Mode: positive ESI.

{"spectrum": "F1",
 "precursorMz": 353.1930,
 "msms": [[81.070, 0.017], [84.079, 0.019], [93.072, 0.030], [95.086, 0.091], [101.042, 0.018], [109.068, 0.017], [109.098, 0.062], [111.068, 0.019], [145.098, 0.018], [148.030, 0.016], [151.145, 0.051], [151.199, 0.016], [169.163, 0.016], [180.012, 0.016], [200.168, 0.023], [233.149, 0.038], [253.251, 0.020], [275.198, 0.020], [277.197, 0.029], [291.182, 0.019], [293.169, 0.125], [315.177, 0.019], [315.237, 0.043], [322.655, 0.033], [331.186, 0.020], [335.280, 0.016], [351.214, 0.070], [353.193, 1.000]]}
Mass differences fit C2H4O2 to 293.169. By mass alone: 95.086 C7H11+, 84.079 C5H10N+, 81.070 C6H9+. Commonly read as 84.079 (lysine or pipecolate immonium), though other structures fit. Observed at 332 s.

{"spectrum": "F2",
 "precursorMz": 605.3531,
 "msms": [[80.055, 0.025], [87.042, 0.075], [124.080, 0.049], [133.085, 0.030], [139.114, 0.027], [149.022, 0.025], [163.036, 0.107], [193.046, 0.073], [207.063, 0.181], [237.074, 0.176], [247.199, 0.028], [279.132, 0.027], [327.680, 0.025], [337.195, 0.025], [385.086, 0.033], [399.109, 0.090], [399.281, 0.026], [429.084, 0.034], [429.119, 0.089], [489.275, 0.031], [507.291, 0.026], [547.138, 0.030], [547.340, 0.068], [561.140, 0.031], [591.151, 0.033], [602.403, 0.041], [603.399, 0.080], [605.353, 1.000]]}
By mass alone: 133.085 C6H13O3+, 87.042 C4H7O2+. Commonly read as 133.085 (polyethylene glycol unit), though other structures fit. Observed at 340 s.

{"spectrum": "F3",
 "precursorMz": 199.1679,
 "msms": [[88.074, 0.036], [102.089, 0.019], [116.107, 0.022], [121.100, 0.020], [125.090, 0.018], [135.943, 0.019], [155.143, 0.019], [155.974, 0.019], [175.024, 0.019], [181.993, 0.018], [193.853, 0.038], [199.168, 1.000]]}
Best ion formula, uncertain: C12H23O2+. This scan alone may not settle the call. Observed at 333 s.

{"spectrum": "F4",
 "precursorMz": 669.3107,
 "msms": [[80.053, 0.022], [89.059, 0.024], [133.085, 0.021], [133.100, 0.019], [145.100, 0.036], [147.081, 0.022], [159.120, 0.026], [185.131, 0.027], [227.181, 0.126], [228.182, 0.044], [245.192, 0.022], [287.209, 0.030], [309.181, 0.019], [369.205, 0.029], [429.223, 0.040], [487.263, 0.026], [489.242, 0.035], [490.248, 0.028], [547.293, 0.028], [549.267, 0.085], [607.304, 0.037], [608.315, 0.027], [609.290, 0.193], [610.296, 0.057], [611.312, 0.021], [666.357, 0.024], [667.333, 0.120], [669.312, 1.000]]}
Mass differences fit C2H4O2 to 609.290, C6H12O6 to 489.242. By mass alone: 145.100 C11H13+, 133.100 C10H13+, 89.059 C4H9O2+. Observed at 344 s.

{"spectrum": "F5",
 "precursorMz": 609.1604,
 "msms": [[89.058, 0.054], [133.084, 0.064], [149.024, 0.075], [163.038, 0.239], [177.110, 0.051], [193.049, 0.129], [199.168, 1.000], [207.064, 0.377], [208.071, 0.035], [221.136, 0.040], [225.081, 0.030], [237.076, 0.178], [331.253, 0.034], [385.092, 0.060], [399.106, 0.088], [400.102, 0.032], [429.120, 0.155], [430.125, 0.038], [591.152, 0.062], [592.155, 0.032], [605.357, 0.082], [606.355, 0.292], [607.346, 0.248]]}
Likely formula C31H28O13 ([M+H]+, ion C31H29O13+). Observed at 338 s.

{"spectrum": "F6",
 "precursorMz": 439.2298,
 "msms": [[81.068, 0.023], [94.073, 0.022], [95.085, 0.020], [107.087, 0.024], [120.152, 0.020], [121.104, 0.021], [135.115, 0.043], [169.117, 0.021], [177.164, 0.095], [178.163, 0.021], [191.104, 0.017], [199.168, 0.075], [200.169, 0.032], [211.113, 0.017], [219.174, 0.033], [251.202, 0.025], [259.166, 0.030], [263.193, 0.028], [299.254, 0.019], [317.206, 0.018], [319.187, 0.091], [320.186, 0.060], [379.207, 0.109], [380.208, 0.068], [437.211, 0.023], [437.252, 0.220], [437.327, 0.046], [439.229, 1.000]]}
Composition C21H36NaO8+; not identified further. This scan alone may not settle the call. Observed at 340 s.

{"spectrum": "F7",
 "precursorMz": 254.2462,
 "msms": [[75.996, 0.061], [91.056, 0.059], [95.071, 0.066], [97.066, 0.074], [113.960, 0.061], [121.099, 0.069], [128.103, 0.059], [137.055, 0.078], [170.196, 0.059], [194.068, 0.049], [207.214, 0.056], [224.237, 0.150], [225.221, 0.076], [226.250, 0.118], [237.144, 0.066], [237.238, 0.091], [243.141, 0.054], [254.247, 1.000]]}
Best ion formula, uncertain: C16H32NO+. This scan alone may not settle the call. Observed at 330 s.

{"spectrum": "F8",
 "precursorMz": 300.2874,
 "msms": [[83.085, 0.064, "C6H11+"], [93.065, 0.068], [94.073, 0.041], [95.082, 0.049], [97.065, 0.041, "C6H9O+"], [109.098, 0.045], [110.098, 0.036], [119.085, 0.062, "C9H11+ (C9H27NO2 lost)"], [122.101, 0.038], [135.117, 0.040], [146.039, 0.037], [149.131, 0.040], [173.133, 0.037], [177.162, 0.037], [187.144, 0.064], [245.127, 0.052], [252.270, 0.130], [260.111, 0.048], [264.272, 0.074], [265.270, 0.058], [280.262, 0.074], [281.274, 0.059], [282.224, 0.058], [282.279, 1.000, "C18H36NO+ (H2O lost)"], [283.234, 0.051], [283.278, 0.168], [284.284, 0.045], [300.288, 0.160, "C18H38NO2+ precursor"]]}
Likely formula C18H37NO2 ([M+H]+, ion C18H38NO2+). (p = 0.88). Observed at 341 s.

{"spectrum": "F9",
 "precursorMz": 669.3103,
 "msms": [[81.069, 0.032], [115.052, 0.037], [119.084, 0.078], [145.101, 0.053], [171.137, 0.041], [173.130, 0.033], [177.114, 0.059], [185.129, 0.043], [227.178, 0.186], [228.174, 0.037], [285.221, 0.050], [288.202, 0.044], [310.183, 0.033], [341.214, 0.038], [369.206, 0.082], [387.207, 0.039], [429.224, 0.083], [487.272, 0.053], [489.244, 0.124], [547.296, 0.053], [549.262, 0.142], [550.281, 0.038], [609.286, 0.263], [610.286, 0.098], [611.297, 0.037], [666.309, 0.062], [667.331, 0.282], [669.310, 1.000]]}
Mass differences fit C2H4O2 to 609.286, C6H12O6 to 489.244. By mass alone: 81.069 C6H9+. Observed at 343 s.

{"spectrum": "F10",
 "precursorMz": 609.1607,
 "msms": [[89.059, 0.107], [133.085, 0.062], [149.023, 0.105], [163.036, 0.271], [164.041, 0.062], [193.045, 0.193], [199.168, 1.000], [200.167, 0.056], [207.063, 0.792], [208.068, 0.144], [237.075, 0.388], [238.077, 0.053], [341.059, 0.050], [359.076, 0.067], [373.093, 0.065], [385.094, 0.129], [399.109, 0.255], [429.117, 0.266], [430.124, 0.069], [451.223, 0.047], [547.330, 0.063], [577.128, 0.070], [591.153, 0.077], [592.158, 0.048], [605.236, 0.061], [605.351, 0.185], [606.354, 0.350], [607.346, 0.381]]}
Likely formula C31H28O13 ([M+H]+, ion C31H29O13+). Observed at 340 s.

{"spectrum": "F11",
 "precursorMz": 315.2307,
 "msms": [[81.069, 0.008], [83.047, 0.011, "C5H7O+"], [85.065, 0.010], [95.084, 0.011, "C7H11+"], [97.063, 0.224, "C6H9O+"], [109.063, 0.218, "C7H9O+"], [110.068, 0.019], [123.079, 0.024, "C8H11O+ (C13H20O lost)"], [133.097, 0.009], [135.117, 0.013], [147.116, 0.015, "C11H15+ (C10H16O2 lost)"], [159.119, 0.016], [161.127, 0.011], [163.111, 0.013, "C11H15O+ (C10H16O lost)"], [173.129, 0.011], [177.126, 0.018, "C12H17O+ (C9H14O lost)"], [185.134, 0.008], [189.164, 0.008], [215.178, 0.010, "C16H23+ (C5H8O2 lost)"], [227.180, 0.008], [255.210, 0.012, "C19H27+ (C2H4O2 lost)"], [273.220, 0.010, "C19H29O+ (C2H2O lost)"], [279.228, 0.028], [297.217, 0.044, "C21H29O+ (H2O lost)"], [298.226, 0.009], [313.176, 0.008], [313.271, 0.023], [315.231, 1.000, "C21H31O2+ precursor"]]}
Likely progesterone, CC(=O)C1CCC2C3CCC4=CC(=O)CCC4(C)C3CCC12C (C21H30O2, [M+H]+). Class: Steroids and steroid derivatives. (p = 0.83). Observed at 329 s.
Chance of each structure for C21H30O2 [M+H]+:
  progesterone, CC(=O)C1CCC2C3CCC4=CC(=O)CCC4(C)C3CCC12C: 0.83
  none of these: 0.17

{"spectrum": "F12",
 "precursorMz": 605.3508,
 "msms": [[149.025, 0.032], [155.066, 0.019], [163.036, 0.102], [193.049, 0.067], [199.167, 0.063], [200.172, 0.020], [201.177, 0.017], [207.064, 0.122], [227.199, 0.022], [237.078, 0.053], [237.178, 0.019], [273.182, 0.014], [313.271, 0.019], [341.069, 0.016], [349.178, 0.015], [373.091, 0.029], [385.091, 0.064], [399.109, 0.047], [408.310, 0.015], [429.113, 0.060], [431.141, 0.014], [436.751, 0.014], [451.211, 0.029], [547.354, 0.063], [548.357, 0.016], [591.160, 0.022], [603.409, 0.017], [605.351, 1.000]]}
Composition C28H54NaO12+; not identified further. This scan alone may not settle the call. Observed at 338 s.

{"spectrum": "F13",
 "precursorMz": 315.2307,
 "msms": [[79.054, 0.008, "C6H7+"], [81.068, 0.011], [83.049, 0.011, "C5H7O+"], [95.085, 0.008], [97.064, 0.200, "C6H9O+"], [98.066, 0.013], [109.064, 0.192, "C7H9O+"], [110.070, 0.012], [121.065, 0.009, "C8H9O+ (C13H22O lost)"], [121.100, 0.015, "C9H13+ (C12H18O2 lost)"], [123.079, 0.026, "C8H11O+ (C13H20O lost)"], [135.114, 0.011], [137.096, 0.008], [147.114, 0.014], [159.114, 0.009], [161.131, 0.012, "C12H17+ (C9H14O2 lost)"], [171.116, 0.009, "C13H15+ (C8H16O2 lost)"], [177.126, 0.017, "C12H17O+ (C9H14O lost)"], [191.142, 0.008], [239.176, 0.010, "C18H23+ (C3H8O2 lost)"], [245.186, 0.009, "C17H25O+ (C4H6O lost)"], [255.210, 0.009, "C19H27+ (C2H4O2 lost)"], [273.220, 0.012, "C19H29O+ (C2H2O lost)"], [279.216, 0.017], [297.222, 0.040], [313.181, 0.008], [313.268, 0.019], [315.230, 1.000, "C21H31O2+ precursor"]]}
Likely progesterone, CC(=O)C1CCC2C3CCC4=CC(=O)CCC4(C)C3CCC12C (C21H30O2, [M+H]+). Class: Steroids and steroid derivatives. (p = 0.82). Observed at 330 s.
Chance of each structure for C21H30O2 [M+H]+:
  progesterone, CC(=O)C1CCC2C3CCC4=CC(=O)CCC4(C)C3CCC12C: 0.82
  none of these: 0.18

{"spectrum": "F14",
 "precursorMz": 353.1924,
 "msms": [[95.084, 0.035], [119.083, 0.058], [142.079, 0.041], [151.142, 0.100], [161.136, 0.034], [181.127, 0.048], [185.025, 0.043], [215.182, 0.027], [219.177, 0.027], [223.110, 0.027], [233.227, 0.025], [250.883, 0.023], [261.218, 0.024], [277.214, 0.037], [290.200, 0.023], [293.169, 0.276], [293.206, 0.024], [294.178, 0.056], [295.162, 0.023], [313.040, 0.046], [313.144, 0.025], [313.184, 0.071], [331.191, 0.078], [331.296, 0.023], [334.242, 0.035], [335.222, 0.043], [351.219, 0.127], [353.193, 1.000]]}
Best ion formula, uncertain: C17H30NaO6+. Observed at 331 s.

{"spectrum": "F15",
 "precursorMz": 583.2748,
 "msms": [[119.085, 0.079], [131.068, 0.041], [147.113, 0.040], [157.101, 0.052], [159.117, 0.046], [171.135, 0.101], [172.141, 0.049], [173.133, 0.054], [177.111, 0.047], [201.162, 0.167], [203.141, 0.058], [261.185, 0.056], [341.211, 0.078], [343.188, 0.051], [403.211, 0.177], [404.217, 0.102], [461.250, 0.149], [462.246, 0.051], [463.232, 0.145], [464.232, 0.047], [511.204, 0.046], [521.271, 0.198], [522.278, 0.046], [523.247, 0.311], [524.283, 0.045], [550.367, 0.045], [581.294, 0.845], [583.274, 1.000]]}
Mass differences fit C6H12O6 to 403.211. By mass alone: 159.117 C12H15+, 157.101 C12H13+, 119.085 C9H11+. Observed at 329 s.

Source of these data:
Organism: Homo sapiens
Instrument: maXis
Study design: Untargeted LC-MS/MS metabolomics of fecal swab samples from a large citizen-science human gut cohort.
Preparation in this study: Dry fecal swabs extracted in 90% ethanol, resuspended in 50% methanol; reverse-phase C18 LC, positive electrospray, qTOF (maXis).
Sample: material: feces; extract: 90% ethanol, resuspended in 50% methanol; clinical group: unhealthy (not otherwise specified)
Dataset: AmericanGut3K dataset
